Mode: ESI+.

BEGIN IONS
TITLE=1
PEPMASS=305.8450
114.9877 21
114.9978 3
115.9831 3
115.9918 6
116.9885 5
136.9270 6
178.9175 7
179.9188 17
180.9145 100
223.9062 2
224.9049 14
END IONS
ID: Likely inorganic or metal-containing ion. RT 0.4 min.

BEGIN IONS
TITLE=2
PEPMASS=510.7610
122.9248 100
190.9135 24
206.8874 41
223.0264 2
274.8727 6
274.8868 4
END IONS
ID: Likely inorganic or metal-containing ion. RT 0.4 min.

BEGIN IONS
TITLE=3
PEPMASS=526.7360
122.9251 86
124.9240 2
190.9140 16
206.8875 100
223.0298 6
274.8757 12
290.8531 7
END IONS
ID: Likely inorganic or metal-containing ion. RT 0.4 min.

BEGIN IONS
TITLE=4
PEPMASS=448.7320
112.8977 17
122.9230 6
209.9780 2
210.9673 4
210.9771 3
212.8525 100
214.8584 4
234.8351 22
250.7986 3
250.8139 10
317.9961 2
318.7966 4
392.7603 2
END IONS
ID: Likely inorganic or metal-containing ion. RT 0.4 min.

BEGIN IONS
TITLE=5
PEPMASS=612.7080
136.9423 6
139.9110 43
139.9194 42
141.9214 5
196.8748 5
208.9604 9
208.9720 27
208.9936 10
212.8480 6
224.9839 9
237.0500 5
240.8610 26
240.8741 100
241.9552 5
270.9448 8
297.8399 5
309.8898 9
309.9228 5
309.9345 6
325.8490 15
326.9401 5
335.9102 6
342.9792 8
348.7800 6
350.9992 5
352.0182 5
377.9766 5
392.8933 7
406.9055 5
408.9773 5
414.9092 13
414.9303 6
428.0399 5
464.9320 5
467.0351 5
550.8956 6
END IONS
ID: Likely inorganic or metal-containing ion. RT 0.4 min.

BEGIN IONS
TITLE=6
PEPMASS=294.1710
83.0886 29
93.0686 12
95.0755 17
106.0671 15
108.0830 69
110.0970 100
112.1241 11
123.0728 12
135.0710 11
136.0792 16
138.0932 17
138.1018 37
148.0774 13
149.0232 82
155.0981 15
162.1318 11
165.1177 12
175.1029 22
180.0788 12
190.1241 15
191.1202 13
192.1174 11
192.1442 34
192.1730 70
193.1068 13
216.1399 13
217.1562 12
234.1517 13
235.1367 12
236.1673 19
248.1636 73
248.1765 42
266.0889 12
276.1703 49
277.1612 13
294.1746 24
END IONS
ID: Best ion formula, uncertain: C16H24NO4+. Much of the strong signal is not assigned to this ion. RT 3.4 min.

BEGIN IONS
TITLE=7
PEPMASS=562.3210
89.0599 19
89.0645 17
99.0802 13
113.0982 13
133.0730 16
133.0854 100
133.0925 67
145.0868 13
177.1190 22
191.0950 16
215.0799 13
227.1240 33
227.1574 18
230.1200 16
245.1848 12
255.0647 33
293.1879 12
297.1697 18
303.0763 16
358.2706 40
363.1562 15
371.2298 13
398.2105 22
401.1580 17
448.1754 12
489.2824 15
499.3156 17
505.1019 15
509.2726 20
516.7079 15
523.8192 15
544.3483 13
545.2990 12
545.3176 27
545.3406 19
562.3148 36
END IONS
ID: Best ion formula, uncertain: C27H48NO11+. The call may need more than this one scan. RT 5.0 min.
Fragment ions: 89.0599 C4H9O2+; 99.0802 C6H11O+; 133.0854 C6H13O3+; 145.0868 C7H13O3+; 255.0647 C15H11O4+; 293.1879 C21H25O+; 297.1697 C16H25O5+; 371.2298 C16H35O9+; 509.2726 C27H41O9+ (2 H2O + NH3 lost); 545.2990 C27H45O11+ (NH3 lost)

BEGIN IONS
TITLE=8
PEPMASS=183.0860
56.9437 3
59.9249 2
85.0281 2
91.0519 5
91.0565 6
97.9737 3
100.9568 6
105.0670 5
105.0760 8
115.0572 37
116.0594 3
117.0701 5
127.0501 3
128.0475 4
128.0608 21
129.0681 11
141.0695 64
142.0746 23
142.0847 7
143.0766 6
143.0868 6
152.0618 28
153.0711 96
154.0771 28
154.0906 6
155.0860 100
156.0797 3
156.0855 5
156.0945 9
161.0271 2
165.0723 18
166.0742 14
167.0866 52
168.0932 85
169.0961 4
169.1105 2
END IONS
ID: Best ion formula, uncertain: C6H15O6+. Much of the strong signal is not assigned to this ion. RT 6.2 min.

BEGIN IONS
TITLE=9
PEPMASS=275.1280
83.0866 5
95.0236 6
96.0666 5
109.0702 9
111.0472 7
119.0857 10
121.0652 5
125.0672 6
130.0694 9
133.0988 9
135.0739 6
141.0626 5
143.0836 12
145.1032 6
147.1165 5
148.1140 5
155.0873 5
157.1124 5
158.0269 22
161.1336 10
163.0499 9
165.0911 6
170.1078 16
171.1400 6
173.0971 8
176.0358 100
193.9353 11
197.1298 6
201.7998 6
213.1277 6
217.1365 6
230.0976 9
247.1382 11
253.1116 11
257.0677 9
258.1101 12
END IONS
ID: Best ion formula, uncertain: C16H19O4+. This scan alone may not settle the call. Much of the strong signal is not assigned to this ion. RT 6.4 min.

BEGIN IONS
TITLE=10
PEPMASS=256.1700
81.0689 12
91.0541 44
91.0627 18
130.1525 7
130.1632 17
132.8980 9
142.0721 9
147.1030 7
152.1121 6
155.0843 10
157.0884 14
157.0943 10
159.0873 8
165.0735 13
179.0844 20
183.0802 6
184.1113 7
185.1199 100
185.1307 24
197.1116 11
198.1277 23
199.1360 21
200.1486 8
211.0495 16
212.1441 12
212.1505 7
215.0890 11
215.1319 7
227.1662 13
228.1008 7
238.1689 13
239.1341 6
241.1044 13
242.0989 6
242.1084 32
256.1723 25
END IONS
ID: Best ion formula, uncertain: C17H22NO+. RT 7.7 min.
Fragment ions: 81.0689 C6H9+; 91.0541 C7H7+; 155.0843 C12H11+; 179.0844 C14H11+ (C3H11NO lost); 183.0802 C13H11O+ (C4H11N lost); 184.1113 C13H14N+ (C4H8O lost); 185.1307 C14H17+ (C3H5NO lost); 198.1277 C14H16N+ (C3H6O lost); 212.1441 C15H18N+ (C2H4O lost); 256.1723 C17H22NO+ precursor

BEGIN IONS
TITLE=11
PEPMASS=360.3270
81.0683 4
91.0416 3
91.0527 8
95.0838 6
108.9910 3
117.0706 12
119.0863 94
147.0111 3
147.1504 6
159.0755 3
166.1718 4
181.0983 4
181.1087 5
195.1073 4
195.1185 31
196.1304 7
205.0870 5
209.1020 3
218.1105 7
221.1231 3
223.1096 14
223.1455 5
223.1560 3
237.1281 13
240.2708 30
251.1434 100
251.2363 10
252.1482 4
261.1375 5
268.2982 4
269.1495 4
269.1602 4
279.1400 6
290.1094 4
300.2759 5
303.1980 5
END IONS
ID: Best ion formula, uncertain: C24H42NO+. The call may need more than this one scan. RT 9.4 min.

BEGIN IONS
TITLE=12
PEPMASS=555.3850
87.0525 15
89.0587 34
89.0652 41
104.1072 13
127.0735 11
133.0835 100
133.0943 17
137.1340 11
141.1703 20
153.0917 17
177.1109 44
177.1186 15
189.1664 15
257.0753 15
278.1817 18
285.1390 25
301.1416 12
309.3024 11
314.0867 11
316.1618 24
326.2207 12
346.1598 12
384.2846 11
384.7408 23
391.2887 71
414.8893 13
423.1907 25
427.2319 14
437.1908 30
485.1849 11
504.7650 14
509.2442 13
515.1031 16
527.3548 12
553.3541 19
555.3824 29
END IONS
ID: Best ion formula, uncertain: C31H55O8+. This scan alone may not settle the call. Much of the strong signal is not assigned to this ion. RT 9.6 min.

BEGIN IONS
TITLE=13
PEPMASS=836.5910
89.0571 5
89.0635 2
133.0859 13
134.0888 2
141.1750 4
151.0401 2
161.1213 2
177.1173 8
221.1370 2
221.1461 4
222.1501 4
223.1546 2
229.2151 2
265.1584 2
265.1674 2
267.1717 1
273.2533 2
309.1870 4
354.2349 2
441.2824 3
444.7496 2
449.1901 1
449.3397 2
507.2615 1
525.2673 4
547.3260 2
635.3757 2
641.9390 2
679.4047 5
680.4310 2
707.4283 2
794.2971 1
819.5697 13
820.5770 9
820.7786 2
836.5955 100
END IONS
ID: Best ion formula, uncertain: C40H86NO16+. RT 9.7 min.
Fragment ions: 133.0859 C6H13O3+; 151.0401 C8H7O3+; 221.1370 C10H21O5+; 222.1501 C13H20NO2+; 229.2151 C14H29O2+; 265.1584 C19H21O+; 267.1717 C19H23O+; 309.1870 C21H25O2+; 449.3397 C31H45O2+; 507.2615 C20H43O14+; 679.4047 C30H63O16+; 819.5697 C40H83O16+ (NH3 lost); 836.5955 C40H86NO16+ precursor

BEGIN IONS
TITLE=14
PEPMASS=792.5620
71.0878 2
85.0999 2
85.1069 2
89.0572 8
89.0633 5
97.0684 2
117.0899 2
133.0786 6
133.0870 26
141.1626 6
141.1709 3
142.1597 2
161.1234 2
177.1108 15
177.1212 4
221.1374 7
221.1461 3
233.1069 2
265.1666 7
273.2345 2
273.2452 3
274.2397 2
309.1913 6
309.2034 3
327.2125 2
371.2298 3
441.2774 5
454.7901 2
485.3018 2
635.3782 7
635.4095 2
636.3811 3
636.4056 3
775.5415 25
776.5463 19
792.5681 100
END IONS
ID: Likely formula C38H78O15 ([M+NH4]+, ion C38H82NO15+). RT 9.7 min.
Structure candidates for C38H78O15 [M+NH4]+, most likely first: CCCCCCCCCCOCCOCCOCCOCCOCCOCCOCCOCCOCCOCCOCCOCCOCCOCCO: 0.42; not listed: 0.58
Fragment ions: 85.0999 C6H13+; 117.0899 C6H13O2+; 133.0870 C6H13O3+; 141.1626 C10H21+; 177.1108 C8H17O4+; 221.1374 C10H21O5+; 265.1666 C12H25O6+; 274.2397 C15H32NO3+; 309.1913 C14H29O7+; 309.2034 C18H29O4+; 327.2125 C25H27+; 371.2298 C16H35O9+; 775.5415 C38H79O15+ (NH3 lost); 792.5681 C38H82NO15+ precursor

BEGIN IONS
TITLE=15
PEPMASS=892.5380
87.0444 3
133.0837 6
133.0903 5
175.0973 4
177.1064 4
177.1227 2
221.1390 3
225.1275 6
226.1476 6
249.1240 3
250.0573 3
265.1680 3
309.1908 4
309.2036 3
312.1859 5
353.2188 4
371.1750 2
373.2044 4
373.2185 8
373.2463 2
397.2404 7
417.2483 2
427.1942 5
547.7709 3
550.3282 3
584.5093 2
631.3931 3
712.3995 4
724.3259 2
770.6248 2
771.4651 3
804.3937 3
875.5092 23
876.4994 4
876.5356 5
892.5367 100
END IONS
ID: Best ion formula, uncertain: C48H78NO14+. This ion alone may not settle the call. RT 9.9 min.
Fragment ions: 87.0444 C4H7O2+; 175.0973 C8H15O4+; 225.1275 C16H17O+; 250.0573 C8H12NO8+; 309.1908 C14H29O7+; 309.2036 C18H29O4+; 353.2188 C16H33O8+; 417.2483 C21H37O8+; 584.5093 C38H66NO3+; 631.3931 C29H59O14+; 771.4651 C44H67O11+; 875.5092 C48H75O14+ (NH3 lost); 892.5367 C48H78NO14+ precursor

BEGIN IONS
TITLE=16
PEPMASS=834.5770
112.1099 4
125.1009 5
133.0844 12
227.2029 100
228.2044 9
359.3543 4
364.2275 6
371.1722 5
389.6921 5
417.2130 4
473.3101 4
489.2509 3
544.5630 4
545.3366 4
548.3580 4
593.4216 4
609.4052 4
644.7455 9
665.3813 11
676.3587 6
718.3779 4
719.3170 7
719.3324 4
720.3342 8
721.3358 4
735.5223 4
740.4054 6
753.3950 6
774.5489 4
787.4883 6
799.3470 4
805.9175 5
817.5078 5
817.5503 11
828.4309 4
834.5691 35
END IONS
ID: Best ion formula, uncertain: C40H84NO16+. This scan alone may not settle the call. RT 10.1 min.

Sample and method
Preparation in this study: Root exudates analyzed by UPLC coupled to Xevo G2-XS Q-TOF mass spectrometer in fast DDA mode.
Sample: run type: pooled QC
Project: CoverCrop RootExudates LCMS/MS DDA
Accession: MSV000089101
